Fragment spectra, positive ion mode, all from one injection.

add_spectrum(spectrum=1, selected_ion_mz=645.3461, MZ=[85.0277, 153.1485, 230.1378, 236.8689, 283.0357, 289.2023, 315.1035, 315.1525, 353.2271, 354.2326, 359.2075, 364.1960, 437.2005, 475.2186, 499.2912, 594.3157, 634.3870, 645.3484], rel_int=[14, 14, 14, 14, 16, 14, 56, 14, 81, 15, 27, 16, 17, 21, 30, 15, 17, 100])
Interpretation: Ion formula probably C30H54NaO13+. Confidence 0.81. RT 6.3 min.
Chance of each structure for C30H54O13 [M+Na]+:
- CCCCCCC(CC(=O)O)OC(=O)CC(CCCCCC)OC1OC(C)C(O)C(O)C1OC1OC(C)C(O)C(O)C1O (0.13)
- CCCCCCCC(CC(=O)O)OC(=O)CC(CCCCC)OC1OC(C)C(O)C(O)C1OC1OC(C)C(O)C(O)C1O (0.09)
- not listed (0.78)
Peaks:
- 85.0277 = C4H5O2+
- 289.2023 = C15H29O5+
- 359.2075 = C18H31O7+
- 645.3484 = C30H54NaO13+ precursor

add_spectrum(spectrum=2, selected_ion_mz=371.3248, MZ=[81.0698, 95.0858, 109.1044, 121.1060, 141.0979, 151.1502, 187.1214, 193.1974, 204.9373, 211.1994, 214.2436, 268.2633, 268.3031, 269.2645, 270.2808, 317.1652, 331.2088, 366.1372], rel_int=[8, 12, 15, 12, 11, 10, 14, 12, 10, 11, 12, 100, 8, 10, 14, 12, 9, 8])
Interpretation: Ion formula probably C21H43N2O3+. Confidence 0.70. RT 6.1 min.
Peaks:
- 81.0698 = C6H9+
- 95.0858 = C7H11+
- 268.2633 = C17H34NO+ (C4H9NO2 lost)
- 270.2808 = C17H36NO+ (C4H7NO2 lost)

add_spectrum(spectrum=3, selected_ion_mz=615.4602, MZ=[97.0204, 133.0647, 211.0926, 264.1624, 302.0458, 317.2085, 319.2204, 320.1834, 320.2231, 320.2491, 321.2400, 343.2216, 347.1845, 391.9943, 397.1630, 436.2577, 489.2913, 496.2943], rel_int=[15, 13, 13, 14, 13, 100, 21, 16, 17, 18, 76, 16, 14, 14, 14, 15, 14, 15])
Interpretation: Ion formula probably C36H64NaO6+. Confidence 0.52. RT 7.2 min.
Peaks:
- 133.0647 = C9H9O+
- 211.0926 = C9H16NaO4+
- 317.2085 = C18H30NaO3+
- 343.2216 = C20H32NaO3+
- 347.1845 = C18H28NaO5+

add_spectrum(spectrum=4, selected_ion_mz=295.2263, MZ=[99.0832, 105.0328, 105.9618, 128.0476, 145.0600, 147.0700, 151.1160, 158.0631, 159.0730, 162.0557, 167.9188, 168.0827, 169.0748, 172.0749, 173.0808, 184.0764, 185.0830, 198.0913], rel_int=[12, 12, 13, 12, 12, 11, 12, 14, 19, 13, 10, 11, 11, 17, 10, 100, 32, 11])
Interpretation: No confident formula. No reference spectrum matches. RT 7.2 min.

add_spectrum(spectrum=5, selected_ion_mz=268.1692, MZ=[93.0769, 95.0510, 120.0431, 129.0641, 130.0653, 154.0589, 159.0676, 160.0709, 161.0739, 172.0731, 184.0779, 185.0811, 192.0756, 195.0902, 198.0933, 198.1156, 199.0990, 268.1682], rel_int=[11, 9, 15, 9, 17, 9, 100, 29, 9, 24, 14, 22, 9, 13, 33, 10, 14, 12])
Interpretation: Ion C18H22NO+, likely [M+H]+ of C18H21NO; structure open. Confidence 0.82. RT 5.4 min.
Peaks:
- 120.0431 = C7H6NO+ (C11H16 lost)
- 130.0653 = C9H8N+ (C9H14O lost)
- 268.1682 = C18H22NO+ precursor

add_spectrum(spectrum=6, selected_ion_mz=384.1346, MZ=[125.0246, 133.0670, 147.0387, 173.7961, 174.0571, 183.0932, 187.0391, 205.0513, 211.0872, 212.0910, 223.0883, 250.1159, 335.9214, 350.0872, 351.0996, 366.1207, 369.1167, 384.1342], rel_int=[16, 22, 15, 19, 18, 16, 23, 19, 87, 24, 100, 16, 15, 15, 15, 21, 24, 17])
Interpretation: Small ions: 125.0246 C6H5O3+. No confident formula. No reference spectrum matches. RT 4.0 min.

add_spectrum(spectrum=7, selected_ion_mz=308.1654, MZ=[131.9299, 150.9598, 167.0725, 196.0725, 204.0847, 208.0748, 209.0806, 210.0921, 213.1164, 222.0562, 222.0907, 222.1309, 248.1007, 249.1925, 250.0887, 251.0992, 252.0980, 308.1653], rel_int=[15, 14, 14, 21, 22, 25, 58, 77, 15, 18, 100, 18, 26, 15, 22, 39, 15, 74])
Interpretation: Ion C20H22NO2+, likely [M+H]+ of C20H21NO2; structure open. Some main peaks are unassigned, so the spectrum may be mixed. RT 6.3 min.

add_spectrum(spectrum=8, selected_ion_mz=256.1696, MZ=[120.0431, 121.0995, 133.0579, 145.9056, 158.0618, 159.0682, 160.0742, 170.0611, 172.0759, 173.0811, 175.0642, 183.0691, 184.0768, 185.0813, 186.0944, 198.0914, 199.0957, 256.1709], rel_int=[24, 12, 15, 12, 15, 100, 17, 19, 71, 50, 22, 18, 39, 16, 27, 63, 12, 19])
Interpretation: Candidate ion formulas, none certain: C17H22NO+ 0.91. The first would be C17H21NO as [M+H]+. Under C17H22NO+: assigned ions: 198.0914 C13H12NO+, 184.0768 C12H10NO+, 172.0759 C11H10NO+, 170.0611 C11H8NO+, 120.0431 C7H6NO+. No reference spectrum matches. RT 5.8 min.

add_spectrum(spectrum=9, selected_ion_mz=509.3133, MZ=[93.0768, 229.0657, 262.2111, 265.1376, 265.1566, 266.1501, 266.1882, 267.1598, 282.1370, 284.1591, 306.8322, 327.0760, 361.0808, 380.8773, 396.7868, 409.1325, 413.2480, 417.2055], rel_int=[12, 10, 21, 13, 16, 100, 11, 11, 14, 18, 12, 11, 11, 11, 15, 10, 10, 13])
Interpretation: Ion formula probably C32H42N2NaO2+. A better scan would help confirm this. Confidence 0.75. RT 5.4 min.
Peaks:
- 229.0657 = C17H9O+
- 266.1501 = C16H21NNaO+

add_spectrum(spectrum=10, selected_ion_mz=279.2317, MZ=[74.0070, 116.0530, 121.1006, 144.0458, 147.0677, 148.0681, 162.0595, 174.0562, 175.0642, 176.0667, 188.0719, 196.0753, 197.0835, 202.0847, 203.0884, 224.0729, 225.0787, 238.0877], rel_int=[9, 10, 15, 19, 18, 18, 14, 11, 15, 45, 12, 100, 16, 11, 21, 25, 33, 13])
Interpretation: Ion formula probably C18H31O2+. A better scan would help confirm this. Some main peaks are unassigned, so the spectrum may be mixed. RT 6.0 min.

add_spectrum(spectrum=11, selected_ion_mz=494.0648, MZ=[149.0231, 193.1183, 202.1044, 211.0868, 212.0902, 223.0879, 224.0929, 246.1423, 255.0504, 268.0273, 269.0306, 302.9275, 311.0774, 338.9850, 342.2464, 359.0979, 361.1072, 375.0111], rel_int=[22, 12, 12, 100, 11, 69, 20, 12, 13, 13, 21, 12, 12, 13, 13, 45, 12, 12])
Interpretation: Likely Nc1cc(COc2c(Cl)cc(CC(N)C(=O)O)cc2Cl)c2oc(-c3ccccc3)nc2c1 (C23H19Cl2N3O4, [M+Na]+). Confidence 0.85. RT 4.9 min.
Chance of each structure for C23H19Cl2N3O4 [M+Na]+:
- Nc1cc(COc2c(Cl)cc(CC(N)C(=O)O)cc2Cl)c2oc(-c3ccccc3)nc2c1 (0.85)
- not listed (0.15)
Peaks:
- 149.0231 = C8H5O3+
- 255.0504 = C9H13ClN2NaO3+
- 359.0979 = C19H16N2NaO4+ (C4H3Cl2N lost)
- 361.1072 = C20H19ClN2NaO+ (C3ClNO3 lost)
- 375.0111 = C21H9Cl2N2O+ (C2H10NNaO3 lost)

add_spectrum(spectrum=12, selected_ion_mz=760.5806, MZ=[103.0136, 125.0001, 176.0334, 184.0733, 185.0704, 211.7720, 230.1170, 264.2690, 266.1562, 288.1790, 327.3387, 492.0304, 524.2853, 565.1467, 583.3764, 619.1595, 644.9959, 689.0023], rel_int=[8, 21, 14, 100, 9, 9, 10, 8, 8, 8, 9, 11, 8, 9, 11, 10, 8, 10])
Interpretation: Likely the lipid PC 34:1 (C42H82NO8P, [M+H]+). Confidence 0.90. RT 6.8 min.
Peaks:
- 125.0001 = C2H6O4P+
- 184.0733 = C5H15NO4P+
- 264.2690 = C18H34N+
- 266.1562 = C18H20NO+
- 288.1790 = C14H26NO5+

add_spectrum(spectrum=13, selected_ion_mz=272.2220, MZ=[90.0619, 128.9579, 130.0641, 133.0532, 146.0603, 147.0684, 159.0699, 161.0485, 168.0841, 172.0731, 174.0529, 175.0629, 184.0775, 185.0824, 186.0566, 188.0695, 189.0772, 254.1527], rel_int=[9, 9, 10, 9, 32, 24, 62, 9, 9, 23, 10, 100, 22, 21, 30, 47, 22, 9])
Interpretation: Ion formula probably C15H30NO3+. Some main peaks are unassigned, so the spectrum may be mixed. RT 6.7 min.

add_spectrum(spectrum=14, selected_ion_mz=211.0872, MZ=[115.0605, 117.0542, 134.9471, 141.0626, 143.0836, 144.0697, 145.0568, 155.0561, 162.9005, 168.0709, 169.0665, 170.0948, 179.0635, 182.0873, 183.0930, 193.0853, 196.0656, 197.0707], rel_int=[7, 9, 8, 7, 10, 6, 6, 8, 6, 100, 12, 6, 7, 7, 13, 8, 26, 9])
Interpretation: Ion C13H11N2O+, likely [M+H]+ of C13H10N2O; structure open. Some main peaks are unassigned, so the spectrum may be mixed. RT 2.4 min.

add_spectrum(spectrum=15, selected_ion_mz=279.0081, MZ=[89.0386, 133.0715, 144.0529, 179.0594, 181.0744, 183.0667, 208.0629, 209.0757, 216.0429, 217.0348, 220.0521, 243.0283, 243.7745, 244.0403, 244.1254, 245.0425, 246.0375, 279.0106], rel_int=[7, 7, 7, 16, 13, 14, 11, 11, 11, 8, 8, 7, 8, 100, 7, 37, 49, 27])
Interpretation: Ion formula probably C13H9Cl2N2O+. RT 5.0 min.

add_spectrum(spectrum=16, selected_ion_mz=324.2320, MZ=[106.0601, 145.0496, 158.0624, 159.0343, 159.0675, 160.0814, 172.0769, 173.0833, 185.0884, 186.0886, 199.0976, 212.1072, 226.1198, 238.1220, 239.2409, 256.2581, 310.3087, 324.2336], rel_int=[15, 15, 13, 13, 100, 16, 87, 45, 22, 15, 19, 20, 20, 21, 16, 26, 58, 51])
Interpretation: Ion formula probably C22H30NO+. Some main peaks are unassigned, so the spectrum may be mixed. RT 6.8 min.

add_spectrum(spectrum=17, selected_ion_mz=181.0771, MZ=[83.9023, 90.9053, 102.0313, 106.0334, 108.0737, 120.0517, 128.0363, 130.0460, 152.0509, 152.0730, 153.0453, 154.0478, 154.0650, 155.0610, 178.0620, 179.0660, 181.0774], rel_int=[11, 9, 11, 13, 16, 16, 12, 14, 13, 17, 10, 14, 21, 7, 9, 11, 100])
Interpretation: Ion formula C12H9N2+; adduct and structure open. A better scan would help confirm this. RT 4.9 min.

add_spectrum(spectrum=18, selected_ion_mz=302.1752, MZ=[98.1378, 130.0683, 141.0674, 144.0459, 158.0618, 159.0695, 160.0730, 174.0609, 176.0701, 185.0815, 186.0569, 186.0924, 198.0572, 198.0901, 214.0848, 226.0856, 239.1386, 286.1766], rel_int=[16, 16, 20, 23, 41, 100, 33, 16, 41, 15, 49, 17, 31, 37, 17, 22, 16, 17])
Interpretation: Ion formula probably C18H24NO3+. A better scan would help confirm this. Some main peaks are unassigned, so the spectrum may be mixed. RT 5.6 min.

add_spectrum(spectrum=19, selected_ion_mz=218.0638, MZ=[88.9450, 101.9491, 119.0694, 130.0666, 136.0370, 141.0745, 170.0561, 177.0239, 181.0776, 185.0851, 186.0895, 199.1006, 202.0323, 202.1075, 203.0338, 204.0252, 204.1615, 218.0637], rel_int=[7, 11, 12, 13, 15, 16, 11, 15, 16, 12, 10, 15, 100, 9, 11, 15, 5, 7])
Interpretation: Ion formula probably C12H12NOS+. A better scan would help confirm this. RT 3.9 min.

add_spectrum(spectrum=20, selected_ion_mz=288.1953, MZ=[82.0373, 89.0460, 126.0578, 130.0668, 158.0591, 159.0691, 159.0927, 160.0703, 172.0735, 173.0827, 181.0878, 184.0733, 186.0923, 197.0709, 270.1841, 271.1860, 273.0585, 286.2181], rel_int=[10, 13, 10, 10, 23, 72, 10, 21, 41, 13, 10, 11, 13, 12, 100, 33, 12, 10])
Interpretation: Ion formula probably C18H26NO2+. Confidence 0.89. RT 4.8 min.
Peaks:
- 158.0591 = C10H8NO+ (C8H18O lost)
- 186.0923 = C12H12NO+ (C6H14O lost)
- 270.1841 = C18H24NO+ (H2O lost)

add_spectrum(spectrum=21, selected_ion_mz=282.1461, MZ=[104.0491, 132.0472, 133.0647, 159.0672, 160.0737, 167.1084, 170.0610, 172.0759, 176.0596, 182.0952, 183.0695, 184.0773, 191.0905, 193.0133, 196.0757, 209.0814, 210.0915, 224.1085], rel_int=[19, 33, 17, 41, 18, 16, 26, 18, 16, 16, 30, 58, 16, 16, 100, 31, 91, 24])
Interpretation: No confident formula. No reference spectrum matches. RT 5.9 min.

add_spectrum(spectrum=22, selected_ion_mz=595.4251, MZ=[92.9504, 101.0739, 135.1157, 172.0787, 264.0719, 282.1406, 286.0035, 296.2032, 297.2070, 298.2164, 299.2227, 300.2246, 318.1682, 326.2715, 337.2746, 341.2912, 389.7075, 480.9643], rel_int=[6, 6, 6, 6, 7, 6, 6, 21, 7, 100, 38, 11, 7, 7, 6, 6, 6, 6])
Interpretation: Ion formula probably C40H55N2O2+. A better scan would help confirm this. Confidence 0.79. RT 6.6 min.
Peaks:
- 135.1157 = C10H15+
- 296.2032 = C20H26NO+
- 298.2164 = C20H28NO+

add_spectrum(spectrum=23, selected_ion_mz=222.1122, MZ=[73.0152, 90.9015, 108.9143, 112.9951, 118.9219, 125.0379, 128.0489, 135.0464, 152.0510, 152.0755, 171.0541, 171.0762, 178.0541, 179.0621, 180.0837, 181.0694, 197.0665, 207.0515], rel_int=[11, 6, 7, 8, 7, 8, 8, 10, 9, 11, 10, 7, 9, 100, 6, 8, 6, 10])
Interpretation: Ion formula probably C12H16NO3+. A better scan would help confirm this. Some main peaks are unassigned, so the spectrum may be mixed. RT 5.1 min.

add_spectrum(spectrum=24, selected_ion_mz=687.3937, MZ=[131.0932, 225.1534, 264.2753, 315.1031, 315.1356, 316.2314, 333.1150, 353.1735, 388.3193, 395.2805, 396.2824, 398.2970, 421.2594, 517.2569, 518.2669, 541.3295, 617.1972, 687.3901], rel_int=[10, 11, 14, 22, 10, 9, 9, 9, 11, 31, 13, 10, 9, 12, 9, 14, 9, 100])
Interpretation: Ion formula probably C33H60NaO13+. A better scan would help confirm this. RT 7.2 min.

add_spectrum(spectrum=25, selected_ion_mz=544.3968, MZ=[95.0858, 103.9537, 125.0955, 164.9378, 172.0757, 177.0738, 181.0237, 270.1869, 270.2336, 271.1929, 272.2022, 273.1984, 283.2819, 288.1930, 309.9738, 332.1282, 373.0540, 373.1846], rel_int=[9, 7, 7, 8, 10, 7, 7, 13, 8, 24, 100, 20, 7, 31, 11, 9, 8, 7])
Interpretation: Ion formula probably C36H51N2O2+. The selected precursor is its M+1 isotope peak. Confidence 0.72. RT 6.3 min.

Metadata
Study organism: Homo sapiens
Mass spectrometer: maXis
Preparation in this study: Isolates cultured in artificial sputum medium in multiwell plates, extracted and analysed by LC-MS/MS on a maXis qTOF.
Medium: artificial sputum medium
Material: culture
Project: CF Strains ASM Media
Accession: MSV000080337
